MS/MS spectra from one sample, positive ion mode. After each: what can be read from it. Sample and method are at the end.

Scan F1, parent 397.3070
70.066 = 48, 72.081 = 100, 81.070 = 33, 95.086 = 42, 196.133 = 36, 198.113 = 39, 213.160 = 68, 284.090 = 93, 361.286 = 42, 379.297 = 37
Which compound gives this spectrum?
Best ion formula, uncertain: C22H41N2O4+. Estimated probability 0.75. Observed at 3.6 min.
Assigned peaks: 361.286 C22H37N2O2+ (2 H2O lost); 213.160 C11H21N2O2+ (C11H20O2 lost); 198.113 C10H16NO3+ (C12H25NO lost); 196.133 C11H18NO2+; 95.086 C7H11+; 81.070 C6H9+; 72.081 C4H10N+; 70.066 C4H8N+

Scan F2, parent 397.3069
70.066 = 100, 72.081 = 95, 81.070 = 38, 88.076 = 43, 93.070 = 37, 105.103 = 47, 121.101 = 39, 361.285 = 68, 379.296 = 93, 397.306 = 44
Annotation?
Ion formula C22H41N2O4+; adduct and structure open. This scan alone may not settle the call. Estimated probability 0.97. Observed at 3.4 min.
Assigned peaks: 397.306 C22H41N2O4+ (precursor); 379.296 C22H39N2O3+ (H2O lost); 361.285 C22H37N2O2+ (2 H2O lost); 105.103 C4H13N2O+; 93.070 C7H9+; 88.076 C4H10NO+; 81.070 C6H9+; 72.081 C4H10N+; 70.066 C4H8N+

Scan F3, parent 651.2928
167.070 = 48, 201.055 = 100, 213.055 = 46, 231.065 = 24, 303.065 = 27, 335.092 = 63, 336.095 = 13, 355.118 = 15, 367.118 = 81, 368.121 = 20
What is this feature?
Best ion formula, uncertain: C35H43N2O10+. Estimated probability 0.76. Observed at 3.4 min.
Assigned peaks: 367.118 C21H19O6+; 355.118 C20H19O6+; 335.092 C20H15O5+; 303.065 C19H11O4+; 231.065 C13H11O4+; 213.055 C13H9O3+; 201.055 C12H9O3+; 167.070 C9H11O3+

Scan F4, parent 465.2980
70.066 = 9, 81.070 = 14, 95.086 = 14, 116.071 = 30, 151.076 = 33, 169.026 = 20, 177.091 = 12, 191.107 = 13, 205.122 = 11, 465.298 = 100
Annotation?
By mass alone: 151.076 C9H11O2+, 116.071 C5H10NO2+, 95.086 C7H11+, 81.070 C6H9+, 70.066 C4H8N+. Formula: undetermined. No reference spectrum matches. Observed at 5.6 min.

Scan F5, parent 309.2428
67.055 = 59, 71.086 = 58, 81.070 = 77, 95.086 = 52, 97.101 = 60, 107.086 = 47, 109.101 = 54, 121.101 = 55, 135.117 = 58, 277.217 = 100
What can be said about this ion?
A weak lead: FA 18:3;O methyl ester, C19H32O3, [M+H]+. Estimated probability 0.63. Observed at 5.6 min.
Assigned peaks: 277.217 C18H29O2+ (CH4O lost); 135.117 C10H15+ (C9H18O3 lost); 109.101 C8H13+; 107.086 C8H11+; 97.101 C7H13+; 95.086 C7H11+; 81.070 C6H9+; 71.086 C5H11+; 67.055 C5H7+

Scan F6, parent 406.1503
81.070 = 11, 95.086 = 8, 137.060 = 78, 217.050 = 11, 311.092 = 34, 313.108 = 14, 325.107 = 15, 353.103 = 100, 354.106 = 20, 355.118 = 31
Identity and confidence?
Best ion formula, uncertain: C20H24NO8+. Estimated probability 0.83. Observed at 3.2 min.
Assigned peaks: 353.103 C20H17O6+ (2 H2O + NH3 lost); 325.107 C19H17O5+ (CH7NO3 lost); 313.108 C18H17O5+ (C2H7NO3 lost); 311.092 C18H15O5+ (C2H9NO3 lost); 217.050 C12H9O4+ (C8H15NO4 lost); 137.060 C8H9O2+; 95.086 C7H11+; 81.070 C6H9+

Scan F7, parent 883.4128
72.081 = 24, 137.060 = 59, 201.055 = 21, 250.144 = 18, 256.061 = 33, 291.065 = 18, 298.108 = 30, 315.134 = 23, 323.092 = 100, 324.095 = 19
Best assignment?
By mass alone: 137.060 C8H9O2+, 72.081 C4H10N+. Formula: undetermined. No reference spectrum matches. Observed at 3.4 min.

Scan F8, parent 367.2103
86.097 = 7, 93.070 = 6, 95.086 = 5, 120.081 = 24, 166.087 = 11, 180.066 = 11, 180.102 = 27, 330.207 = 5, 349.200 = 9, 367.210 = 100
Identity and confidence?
Losses from the precursor: H2O to 349.200. By mass alone: 166.087 C9H12NO2+, 120.081 C8H10N+, 95.086 C7H11+, 93.070 C7H9+, 86.097 C5H12N+. Formula: undetermined. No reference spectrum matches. Observed at 3.2 min.

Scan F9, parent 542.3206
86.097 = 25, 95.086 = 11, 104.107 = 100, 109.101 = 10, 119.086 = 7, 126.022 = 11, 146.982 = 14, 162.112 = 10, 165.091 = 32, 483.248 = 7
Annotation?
A weak lead: LPC 18:2, C26H50NO7P, [M+Na]+. This scan alone may not settle the call. Estimated probability 0.63. Observed at 5.1 min.
Assigned peaks: 483.248 C23H41NaO7P+ (C3H9N lost); 165.091 C10H13O2+; 162.112 C7H16NO3+; 146.982 C2H5NaO4P+; 119.086 C9H11+; 109.101 C8H13+; 104.107 C5H14NO+; 95.086 C7H11+; 86.097 C5H12N+

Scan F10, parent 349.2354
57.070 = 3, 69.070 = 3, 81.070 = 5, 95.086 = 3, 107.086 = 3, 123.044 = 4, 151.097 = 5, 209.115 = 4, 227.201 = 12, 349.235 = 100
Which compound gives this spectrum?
Best ion formula, uncertain: C19H34NaO4+. This scan alone may not settle the call. Estimated probability 0.86. Observed at 5.6 min.
Assigned peaks: 349.235 C19H34NaO4+ (precursor); 227.201 C14H27O2+ (C5H7NaO2 lost); 209.115 C10H18NaO3+ (C9H16O lost); 151.097 C6H15O4+ (C13H19Na lost); 123.044 C7H7O2+; 107.086 C8H11+; 95.086 C7H11+; 81.070 C6H9+; 69.070 C5H9+; 57.070 C4H9+

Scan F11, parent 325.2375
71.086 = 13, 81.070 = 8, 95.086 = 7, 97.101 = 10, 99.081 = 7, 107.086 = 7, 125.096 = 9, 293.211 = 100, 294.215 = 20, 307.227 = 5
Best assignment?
A weak lead: FA 18:3;O2 methyl ester, C19H32O4, [M+H]+. Estimated probability 0.66. Observed at 5.7 min.
Assigned peaks: 307.227 C19H31O3+ (H2O lost); 293.211 C18H29O3+ (CH4O lost); 125.096 C8H13O+; 107.086 C8H11+; 99.081 C6H11O+; 97.101 C7H13+; 95.086 C7H11+; 81.070 C6H9+; 71.086 C5H11+

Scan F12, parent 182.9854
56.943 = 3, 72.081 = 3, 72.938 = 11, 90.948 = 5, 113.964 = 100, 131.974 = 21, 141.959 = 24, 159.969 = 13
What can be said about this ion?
Reads as inorganic or metal-containing ion. Estimated probability 0.80. Observed at 4.1 min.

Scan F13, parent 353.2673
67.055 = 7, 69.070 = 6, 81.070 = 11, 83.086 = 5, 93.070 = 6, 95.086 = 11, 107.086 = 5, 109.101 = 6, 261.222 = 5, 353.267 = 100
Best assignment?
By mass alone: 109.101 C8H13+, 107.086 C8H11+, 95.086 C7H11+, 93.070 C7H9+, 83.086 C6H11+, 81.070 C6H9+, 69.070 C5H9+, 67.055 C5H7+. Formula: undetermined. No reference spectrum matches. Observed at 5.6 min.

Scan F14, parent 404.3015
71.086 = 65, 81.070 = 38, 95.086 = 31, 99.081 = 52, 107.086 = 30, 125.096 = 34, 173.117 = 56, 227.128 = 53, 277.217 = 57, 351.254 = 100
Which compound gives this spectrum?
Ion C21H42NO6+, likely [M+NH4]+ of C21H38O6; structure open. This scan alone may not settle the call. Estimated probability 0.91. Observed at 4.2 min.
Assigned peaks: 351.254 C21H35O4+ (2 H2O + NH3 lost); 277.217 C18H29O2+ (C3H13NO4 lost); 173.117 C9H17O3+; 125.096 C8H13O+; 107.086 C8H11+; 99.081 C6H11O+; 95.086 C7H11+; 81.070 C6H9+; 71.086 C5H11+

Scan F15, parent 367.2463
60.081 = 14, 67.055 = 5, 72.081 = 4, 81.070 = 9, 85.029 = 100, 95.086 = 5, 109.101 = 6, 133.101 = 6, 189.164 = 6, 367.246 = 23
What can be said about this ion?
Ion C19H36NaO5+, likely [M+Na]+ of C19H36O5; structure open. Estimated probability 0.72. Observed at 4.3 min.
Structure candidates for C19H36O5 [M+Na]+, most likely first: bempedoic acid, CC(C)(CCCCCC(O)CCCCCC(C)(C)C(=O)O)C(=O)O (28%); other (72%)
Assigned peaks: 367.246 C19H36NaO5+ (precursor); 189.164 C14H21+ (C5H15NaO5 lost); 133.101 C10H13+; 109.101 C8H13+; 95.086 C7H11+; 85.029 C4H5O2+; 81.070 C6H9+; 67.055 C5H7+

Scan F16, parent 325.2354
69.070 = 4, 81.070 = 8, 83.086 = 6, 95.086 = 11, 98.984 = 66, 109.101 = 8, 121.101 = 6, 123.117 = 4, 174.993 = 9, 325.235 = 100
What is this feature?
Best ion formula, uncertain: C17H34NaO4+. This scan alone may not settle the call. Observed at 4.4 min.

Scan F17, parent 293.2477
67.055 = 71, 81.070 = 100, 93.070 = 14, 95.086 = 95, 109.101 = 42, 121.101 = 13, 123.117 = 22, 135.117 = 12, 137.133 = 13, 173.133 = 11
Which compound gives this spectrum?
A weak lead: FA 18:3 methyl ester, C19H32O2, [M+H]+. Estimated probability 0.84. Observed at 4.5 min.
Assigned peaks: 137.133 C10H17+ (C9H16O2 lost); 135.117 C10H15+ (C9H18O2 lost); 123.117 C9H15+ (C10H18O2 lost); 109.101 C8H13+ (C11H20O2 lost); 95.086 C7H11+ (C12H22O2 lost); 93.070 C7H9+; 81.070 C6H9+; 67.055 C5H7+

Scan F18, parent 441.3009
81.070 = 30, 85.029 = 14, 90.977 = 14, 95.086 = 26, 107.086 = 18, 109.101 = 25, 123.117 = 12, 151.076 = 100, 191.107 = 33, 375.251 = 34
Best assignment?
Best ion formula, uncertain: C28H41O4+. Estimated probability 0.69. Observed at 5.8 min.
Structure candidates for C28H40O4 [M+H]+, most likely first: 13'-carboxy-gamma-tocotrienol, CC(=CCCC(C)=CCCC1(C)CCc2cc(O)c(C)c(C)c2O1)CCC=C(C)C(=O)O (33%); CC(=CCCC1(C)CCc2cc(O)cc(C)c2O1)CCC=C(C)CC(C)C=C(C)C(=O)O (5%); CC(=CCCC(C)=CCCC1(C)CCc2c(C)c(O)cc(C)c2O1)CCC=C(C)C(=O)O (3%); other (59%)
Assigned peaks: 191.107 C12H15O2+; 151.076 C9H11O2+; 123.117 C9H15+; 109.101 C8H13+; 107.086 C8H11+; 95.086 C7H11+; 85.029 C4H5O2+; 81.070 C6H9+

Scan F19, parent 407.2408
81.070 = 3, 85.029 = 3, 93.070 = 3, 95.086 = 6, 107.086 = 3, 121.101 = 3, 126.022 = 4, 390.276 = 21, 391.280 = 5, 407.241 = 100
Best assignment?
Ion formula C21H36NaO6+; adduct and structure open. Another ion of the same compound would help confirm this. Observed at 4.7 min.

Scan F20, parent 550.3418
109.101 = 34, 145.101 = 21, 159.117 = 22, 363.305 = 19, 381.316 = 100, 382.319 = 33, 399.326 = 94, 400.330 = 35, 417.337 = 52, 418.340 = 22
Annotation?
Ion C27H52NO8S+, likely [M+NH4]+ of C27H48O8S; structure open. Observed at 3.9 min.

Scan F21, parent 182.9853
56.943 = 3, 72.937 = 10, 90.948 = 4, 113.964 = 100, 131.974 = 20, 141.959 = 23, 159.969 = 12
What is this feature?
Reads as inorganic or metal-containing ion. Estimated probability 0.80. Observed at 5.1 min.

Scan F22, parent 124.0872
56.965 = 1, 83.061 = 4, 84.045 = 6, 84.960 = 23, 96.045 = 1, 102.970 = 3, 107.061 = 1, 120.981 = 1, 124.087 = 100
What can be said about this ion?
Best ion formula, uncertain: C6H10N3+. This spectrum alone may not be enough to confirm it. Observed at 5.7 min.

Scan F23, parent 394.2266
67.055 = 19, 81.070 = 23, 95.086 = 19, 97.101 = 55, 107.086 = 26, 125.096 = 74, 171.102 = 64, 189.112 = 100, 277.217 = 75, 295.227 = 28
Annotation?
Ion C18H36NO6S+, likely [M+NH4]+ of C18H32O6S; structure open. This scan alone may not settle the call. Estimated probability 0.84. Observed at 3.5 min.
Assigned peaks: 295.227 C18H31O3+ (H5NO3S lost); 189.112 C9H17O4+; 171.102 C9H15O3+; 125.096 C8H13O+; 107.086 C8H11+; 97.101 C7H13+; 95.086 C7H11+; 81.070 C6H9+; 67.055 C5H7+

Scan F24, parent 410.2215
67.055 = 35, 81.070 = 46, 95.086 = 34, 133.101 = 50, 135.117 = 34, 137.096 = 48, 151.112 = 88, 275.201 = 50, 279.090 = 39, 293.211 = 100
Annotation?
Best ion formula, uncertain: C18H36NO7S+. Estimated probability 0.78. Observed at 3.7 min.
Assigned peaks: 279.090 C11H19O6S+ (C7H17NO lost); 151.112 C10H15O+; 137.096 C9H13O+; 135.117 C10H15+; 133.101 C10H13+; 95.086 C7H11+; 81.070 C6H9+; 67.055 C5H7+

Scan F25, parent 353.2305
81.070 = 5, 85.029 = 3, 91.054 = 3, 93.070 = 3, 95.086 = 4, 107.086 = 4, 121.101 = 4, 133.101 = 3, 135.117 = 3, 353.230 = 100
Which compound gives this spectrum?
By mass alone: 135.117 C10H15+, 133.101 C10H13+, 107.086 C8H11+, 95.086 C7H11+, 93.070 C7H9+, 91.054 C7H7+, 85.029 C4H5O2+, 81.070 C6H9+. Formula: undetermined. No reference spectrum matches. Observed at 3.9 min.

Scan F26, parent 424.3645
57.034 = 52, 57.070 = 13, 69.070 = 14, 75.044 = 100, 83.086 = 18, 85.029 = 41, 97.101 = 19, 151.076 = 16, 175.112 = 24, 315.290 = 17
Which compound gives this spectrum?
Ion C22H50NO6+, likely [M+NH4]+ of C22H46O6; structure open. Estimated probability 0.76. Observed at 5.6 min.
Structure candidates for C22H46O6 [M+NH4]+, most likely first: 3-[16-(2,3-dihydroxypropoxy)hexadecoxy]propane-1,2-diol, OCC(O)COCCCCCCCCCCCCCCCCOCC(O)CO (26%); other (74%)
Assigned peaks: 315.290 C19H39O3+ (C3H11NO3 lost); 175.112 C12H15O+; 151.076 C9H11O2+; 97.101 C7H13+; 85.029 C4H5O2+; 83.086 C6H11+; 75.044 C3H7O2+; 69.070 C5H9+; 57.070 C4H9+; 57.034 C3H5O+

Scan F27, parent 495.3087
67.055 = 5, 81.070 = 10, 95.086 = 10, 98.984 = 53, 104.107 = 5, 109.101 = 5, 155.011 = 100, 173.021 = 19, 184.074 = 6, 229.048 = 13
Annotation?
Ion C24H48O8P+, likely [M+H]+ of C24H47O8P; structure open. Likely class: Glycerophospholipids. Estimated probability 0.99. Observed at 5.6 min.
Assigned peaks: 229.048 C6H14O7P+; 173.021 C3H10O6P+; 155.011 C3H8O5P+; 109.101 C8H13+; 98.984 H4O4P+; 95.086 C7H11+; 81.070 C6H9+; 67.055 C5H7+

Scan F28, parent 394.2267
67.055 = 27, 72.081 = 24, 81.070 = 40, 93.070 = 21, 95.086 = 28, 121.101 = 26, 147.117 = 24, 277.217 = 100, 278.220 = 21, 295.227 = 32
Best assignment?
Best ion formula, uncertain: C18H36NO6S+. Estimated probability 0.50. Observed at 3.3 min.
Assigned peaks: 295.227 C18H31O3+ (H5NO3S lost); 147.117 C11H15+; 95.086 C7H11+; 93.070 C7H9+; 81.070 C6H9+; 72.081 C4H10N+; 67.055 C5H7+

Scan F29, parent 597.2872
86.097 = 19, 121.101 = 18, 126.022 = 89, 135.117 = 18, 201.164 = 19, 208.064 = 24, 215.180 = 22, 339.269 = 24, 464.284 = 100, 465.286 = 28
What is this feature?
Ion formula C26H49N2O9S2+; adduct and structure open. Estimated probability 0.99. Observed at 3.5 min.
Assigned peaks: 339.269 C24H35O+; 215.180 C16H23+; 208.064 C7H14NO4S+; 201.164 C15H21+; 135.117 C10H15+; 126.022 C2H8NO3S+; 86.097 C5H12N+

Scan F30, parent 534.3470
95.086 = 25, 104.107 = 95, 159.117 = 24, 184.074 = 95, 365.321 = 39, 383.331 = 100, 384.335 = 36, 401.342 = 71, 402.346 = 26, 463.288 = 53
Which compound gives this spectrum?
By mass alone: 159.117 C12H15+, 104.107 C5H14NO+, 95.086 C7H11+. Formula: undetermined. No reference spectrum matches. Observed at 4.3 min.

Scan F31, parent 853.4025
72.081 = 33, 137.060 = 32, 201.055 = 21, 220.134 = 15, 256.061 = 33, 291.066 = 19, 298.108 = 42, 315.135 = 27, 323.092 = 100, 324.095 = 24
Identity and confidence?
By mass alone: 137.060 C8H9O2+, 72.081 C4H10N+. Formula: undetermined. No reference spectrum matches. Observed at 3.4 min.

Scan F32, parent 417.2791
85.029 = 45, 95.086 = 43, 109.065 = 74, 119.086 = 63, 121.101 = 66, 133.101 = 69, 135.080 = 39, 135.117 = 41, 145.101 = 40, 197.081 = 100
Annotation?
Best ion formula, uncertain: C29H37O2+. Estimated probability 0.77. Observed at 5.5 min.
Assigned peaks: 145.101 C11H13+; 135.117 C10H15+; 135.080 C9H11O+; 133.101 C10H13+; 119.086 C9H11+; 109.065 C7H9O+; 95.086 C7H11+; 85.029 C4H5O2+

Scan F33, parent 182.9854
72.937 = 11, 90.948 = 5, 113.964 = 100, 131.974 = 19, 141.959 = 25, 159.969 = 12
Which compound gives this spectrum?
Reads as inorganic or metal-containing ion. Estimated probability 0.80. Observed at 4.9 min.

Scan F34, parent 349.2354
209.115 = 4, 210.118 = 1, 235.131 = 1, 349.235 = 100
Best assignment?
Best ion formula, uncertain: C19H34NaO4+. Estimated probability 0.89. Observed at 5.4 min.
Assigned peaks: 349.235 C19H34NaO4+ (precursor); 235.131 C12H20NaO3+ (C7H14O lost); 209.115 C10H18NaO3+ (C9H16O lost)

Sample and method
Species: Mus musculus
Instrument: Q Exactive
Preparation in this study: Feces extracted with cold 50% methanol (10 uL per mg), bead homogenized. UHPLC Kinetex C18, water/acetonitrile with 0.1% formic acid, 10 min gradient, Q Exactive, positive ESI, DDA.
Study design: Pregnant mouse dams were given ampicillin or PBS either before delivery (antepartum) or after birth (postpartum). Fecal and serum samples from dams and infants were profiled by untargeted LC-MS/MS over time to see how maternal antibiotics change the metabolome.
Method: C18 positive mode DDA Q Exactive
Material: feces
Study: Maternal Infant Mouse Antibiotics
Repository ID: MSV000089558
